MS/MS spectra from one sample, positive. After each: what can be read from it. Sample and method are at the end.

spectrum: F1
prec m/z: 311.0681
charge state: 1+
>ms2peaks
86.0064 / 4 = C3H4NS+
86.0966 / 6
95.0496 / 4 = C6H7O+
101.0597 / 5 = C5H9O2+
116.8492 / 3
123.0436 / 19 = C7H7O2+
143.0270 / 21 = C5H7N2OS+
189.0321 / 100 = C6H9N2O3S+
203.9859 / 4
265.0810 / 5 = C12H13N2O5+
311.0688 / 35 = C13H15N2O5S+ (precursor)
END
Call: Tentative composition C13H15N2O5S+. It comes off at 412 s.
Ranked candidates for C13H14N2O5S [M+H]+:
- 0.19 CC(CS(C)=O)n1c(=O)c(=O)[nH]c2cccc(C(=O)O)c21
- 0.81 something else

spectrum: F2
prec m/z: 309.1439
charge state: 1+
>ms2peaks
58.0658 / 89 = C3H8N+
70.0655 / 8 = C4H8N+
72.0811 / 15 = C4H10N+
81.0701 / 3
84.0813 / 15 = C5H10N+
86.0967 / 16 = C5H12N+
100.0759 / 51 = C5H10NO+
101.0597 / 5 = C5H9O2+
113.9356 / 4
114.0910 / 7 = C6H12NO+
119.0492 / 8 = C8H7O+
123.0438 / 6 = C7H7O2+
128.0708 / 24 = C6H10NO2+
129.1018 / 32 = C6H13N2O+
136.0753 / 100 = C8H10NO+
147.0441 / 7 = C9H7O2+
148.8156 / 4
159.0917 / 5 = C10H11N2+
159.1127 / 9 = C7H15N2O2+
165.0543 / 72 = C9H9O3+
170.0600 / 3
182.0805 / 48 = C9H12NO3+
182.8922 / 3
183.0851 / 4
203.8349 / 4
255.1231 / 6 = C13H19O5+
286.1894 / 5
290.8885 / 8
END
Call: C15H21N2O5+; most likely C15H20N2O5 as [M+H]+. No structure assigned. It comes off at 423 s.
Ranked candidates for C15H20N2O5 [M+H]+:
- 0.10 CNC(CCC=O)C(=O)NC(Cc1ccc(O)cc1)C(=O)O
- 0.04 CCC(=O)NC(C)C(=O)NC(Cc1ccc(O)cc1)C(=O)O (in silico)
- 0.03 CCC(NC(C)=O)C(=O)NC(Cc1ccc(O)cc1)C(=O)O (in silico)
- 0.83 something else

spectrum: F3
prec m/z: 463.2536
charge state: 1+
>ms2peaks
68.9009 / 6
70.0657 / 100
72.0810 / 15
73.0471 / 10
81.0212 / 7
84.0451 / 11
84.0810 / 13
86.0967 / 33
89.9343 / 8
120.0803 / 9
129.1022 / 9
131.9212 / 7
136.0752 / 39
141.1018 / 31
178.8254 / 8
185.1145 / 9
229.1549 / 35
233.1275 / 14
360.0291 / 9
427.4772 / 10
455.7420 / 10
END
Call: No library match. Formula candidates: C23H35N4O6+ (score 0.10, explains 66%). Fragments with one fitting formula: 141.1018 C7H13N2O+, 129.1022 C6H13N2O+, 120.0803 C8H10N+, 86.0967 C5H12N+, 84.0810 C5H10N+, 72.0810 C4H10N+, 70.0657 C4H8N+. It comes off at 423 s.

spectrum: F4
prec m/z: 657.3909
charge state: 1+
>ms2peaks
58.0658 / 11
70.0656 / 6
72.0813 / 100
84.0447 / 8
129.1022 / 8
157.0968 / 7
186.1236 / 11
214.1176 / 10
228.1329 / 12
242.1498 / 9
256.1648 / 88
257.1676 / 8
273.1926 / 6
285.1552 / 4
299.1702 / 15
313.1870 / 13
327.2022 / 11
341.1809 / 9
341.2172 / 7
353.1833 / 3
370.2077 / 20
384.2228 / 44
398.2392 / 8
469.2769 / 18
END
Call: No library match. No formula scored well. Fragments with one fitting formula: 157.0968 C7H13N2O2+, 129.1022 C6H13N2O+, 84.0447 C4H6NO+, 72.0813 C4H10N+, 70.0656 C4H8N+. It comes off at 424 s.

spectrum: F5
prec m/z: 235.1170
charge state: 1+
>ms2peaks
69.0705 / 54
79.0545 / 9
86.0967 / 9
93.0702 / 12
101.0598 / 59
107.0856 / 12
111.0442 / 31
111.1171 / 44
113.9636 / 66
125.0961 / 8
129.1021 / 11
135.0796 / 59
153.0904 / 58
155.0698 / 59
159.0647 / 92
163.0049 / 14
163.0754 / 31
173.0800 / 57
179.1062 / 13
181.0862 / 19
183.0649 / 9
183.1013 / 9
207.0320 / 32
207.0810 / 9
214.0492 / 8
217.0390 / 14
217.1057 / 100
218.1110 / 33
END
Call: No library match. No formula scored well. Precursor loses 3 H2O to 181.0862. Fragments with one fitting formula: 129.1021 C6H13N2O+, 125.0961 C8H13O+, 111.1171 C8H15+, 107.0856 C8H11+, 101.0598 C5H9O2+, 93.0702 C7H9+, 86.0967 C5H12N+, 79.0545 C6H7+. It comes off at 424 s.

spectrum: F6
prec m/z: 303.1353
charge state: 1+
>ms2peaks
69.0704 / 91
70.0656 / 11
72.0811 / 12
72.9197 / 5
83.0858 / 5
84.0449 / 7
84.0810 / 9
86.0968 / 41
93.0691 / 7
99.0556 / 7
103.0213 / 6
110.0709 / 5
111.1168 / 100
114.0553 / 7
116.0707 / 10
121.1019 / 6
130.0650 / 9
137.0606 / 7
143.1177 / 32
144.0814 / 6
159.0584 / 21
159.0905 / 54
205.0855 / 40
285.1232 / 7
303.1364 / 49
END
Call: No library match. No formula scored well. Fragments with one fitting formula: 143.1177 C7H15N2O+, 130.0650 C9H8N+, 116.0707 C5H10NO2+, 114.0553 C5H8NO2+, 111.1168 C8H15+, 110.0709 C5H8N3+, 99.0556 C4H7N2O+, 93.0691 C7H9+, 86.0968 C5H12N+, 84.0810 C5H10N+, 84.0449 C4H6NO+, 72.0811 C4H10N+, 70.0656 C4H8N+, 69.0704 C5H9+. It comes off at 427 s.

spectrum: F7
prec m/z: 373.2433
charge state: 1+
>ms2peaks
70.0657 / 18 = C4H8N+
72.0812 / 9 = C4H10N+
84.0443 / 7 = C4H6NO+
85.0286 / 7 = C4H5O2+
86.0968 / 100 = C5H12N+
110.0712 / 4
129.1021 / 11 = C6H13N2O+
131.1175 / 17 = C6H15N2O+
132.1016 / 11 = C6H14NO2+
177.0541 / 36 = C10H9O3+
195.0637 / 6
197.1279 / 18 = C10H17N2O2+
201.1232 / 3
208.0964 / 4
215.1384 / 22 = C10H19N2O3+
225.1232 / 10 = C11H17N2O3+
242.1497 / 12 = C11H20N3O3+
243.1329 / 17 = C11H19N2O4+
END
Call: Tentatively Gln-Leu-Ile, CCC(C)C(NC(=O)C(CC(C)C)NC(=O)C(N)CCC(N)=O)C(=O)O or a related isomer (C17H32N4O5, [M+H]+). It comes off at 427 s.

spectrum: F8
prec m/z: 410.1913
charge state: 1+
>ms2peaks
70.0657 / 21 = C4H8N+
72.0811 / 5 = C4H10N+
72.9190 / 3
74.0605 / 5 = C3H8NO+
84.0446 / 5 = C4H6NO+
84.0811 / 6 = C5H10N+
85.0399 / 7 = C3H5N2O+
86.0965 / 31 = C5H12N+
110.0713 / 6 = C5H8N3+
116.0410 / 3
120.0808 / 7 = C8H10N+
129.1021 / 6 = C6H13N2O+
136.0753 / 50 = C8H10NO+
146.0595 / 4
148.0754 / 5 = C9H10NO+
148.8138 / 4
156.0769 / 8 = C6H10N3O2+
187.1434 / 4 = C9H19N2O2+
206.0816 / 7 = C11H12NO3+
233.0921 / 7 = C12H13N2O3+
234.0765 / 3
251.1019 / 100 = C12H15N2O4+
252.1042 / 9
END
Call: Tentatively Asp-Tyr-Ile, CCC(C)C(NC(=O)C(Cc1ccc(O)cc1)NC(=O)C(N)CC(=O)O)C(=O)O or a related isomer (C19H27N3O7, [M+H]+). It comes off at 428 s.

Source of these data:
The study covers: Bacteria, Fungi
MS platform: Q Exactive Plus
Study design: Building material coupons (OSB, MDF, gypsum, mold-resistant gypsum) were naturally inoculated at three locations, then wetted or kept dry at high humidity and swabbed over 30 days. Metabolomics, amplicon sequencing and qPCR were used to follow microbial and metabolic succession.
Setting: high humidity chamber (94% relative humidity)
Material: building material coupon swab
Study: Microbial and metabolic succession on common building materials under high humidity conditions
